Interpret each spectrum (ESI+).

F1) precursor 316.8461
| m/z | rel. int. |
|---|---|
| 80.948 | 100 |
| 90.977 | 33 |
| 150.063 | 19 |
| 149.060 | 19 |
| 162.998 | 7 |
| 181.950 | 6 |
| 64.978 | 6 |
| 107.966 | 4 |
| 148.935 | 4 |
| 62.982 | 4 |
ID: Likely inorganic or metal-containing ion. Confidence 0.80. It comes off at 455 s.

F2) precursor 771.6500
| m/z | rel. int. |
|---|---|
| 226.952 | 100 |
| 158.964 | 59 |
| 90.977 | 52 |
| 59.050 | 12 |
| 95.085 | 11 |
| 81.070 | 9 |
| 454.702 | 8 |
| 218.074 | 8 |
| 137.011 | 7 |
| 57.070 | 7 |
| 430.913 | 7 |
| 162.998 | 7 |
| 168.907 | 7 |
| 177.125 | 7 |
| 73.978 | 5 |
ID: Low-mass fragments fit 95.085 C7H11+, 81.070 C6H9+, 59.050 C3H7O+, 57.070 C4H9+. It comes off at 457 s.

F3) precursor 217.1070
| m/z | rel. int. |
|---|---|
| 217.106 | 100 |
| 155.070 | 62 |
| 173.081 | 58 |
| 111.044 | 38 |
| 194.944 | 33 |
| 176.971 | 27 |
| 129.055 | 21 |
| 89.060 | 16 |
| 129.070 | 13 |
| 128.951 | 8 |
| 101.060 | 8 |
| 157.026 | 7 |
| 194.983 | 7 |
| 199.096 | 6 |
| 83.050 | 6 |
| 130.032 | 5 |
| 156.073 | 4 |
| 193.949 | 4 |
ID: Tentatively Lactone G (AA-DEG), O=C1CCCCC(=O)OCCOCCO1 (C10H16O5, [M+H]+). Confidence 0.58. It comes off at 524 s.
Chance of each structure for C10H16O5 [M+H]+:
  Lactone G (AA-DEG), O=C1CCCCC(=O)OCCOCCO1 0.58
  none of these 0.42
Annotated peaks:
  83.050: C5H7O+ (C5H10O4 lost)
  89.060: C4H9O2+ (C6H8O3 lost)
  101.060: C5H9O2+ (C5H8O3 lost)
  111.044: C6H7O2+ (C4H10O3 lost)
  129.055: C6H9O3+ (C4H8O2 lost)
  155.070: C8H11O3+ (C2H6O2 lost)
  173.081: C8H13O4+ (C2H4O lost)
  199.096: C10H15O4+ (H2O lost)
  217.106: C10H17O5+ (precursor)

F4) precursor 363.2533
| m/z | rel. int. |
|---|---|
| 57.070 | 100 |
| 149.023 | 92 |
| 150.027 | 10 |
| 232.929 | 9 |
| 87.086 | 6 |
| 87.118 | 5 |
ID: [M+H]+ of C22H34O4; a weak lead is Diheptyl phthalate, CCCCCCCOC(=O)c1ccccc1C(=O)OCCCCCCC or something close to it. Class: Benzene and substituted derivatives. Confidence 0.65. It comes off at 536 s.
Chance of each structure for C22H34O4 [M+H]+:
  Diisoheptyl phthalate, CC(C)CCCCOC(=O)c1ccccc1C(=O)OCCCCC(C)C 0.30
  Diheptyl phthalate, CCCCCCCOC(=O)c1ccccc1C(=O)OCCCCCCC 0.13
  bis(4,4-dimethylpentyl) benzene-1,2-dicarboxylate, CC(C)(C)CCCOC(=O)c1ccccc1C(=O)OCCCC(C)(C)C 0.08
  bis(2-ethylpentyl) benzene-1,2-dicarboxylate, CCCC(CC)COC(=O)c1ccccc1C(=O)OCC(CC)CCC 0.05
  bis(4-methylhexyl) benzene-1,2-dicarboxylate, CCC(C)CCCOC(=O)c1ccccc1C(=O)OCCCC(C)CC 0.05
  none of these 0.39
Annotated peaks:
  57.070: C4H9+
  87.118: C6H15+
  149.023: C8H5O3+

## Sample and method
Acquired on: Q Exactive
Method: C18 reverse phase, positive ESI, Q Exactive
Run type: medium control
Extract: ethanol-water (9:1)
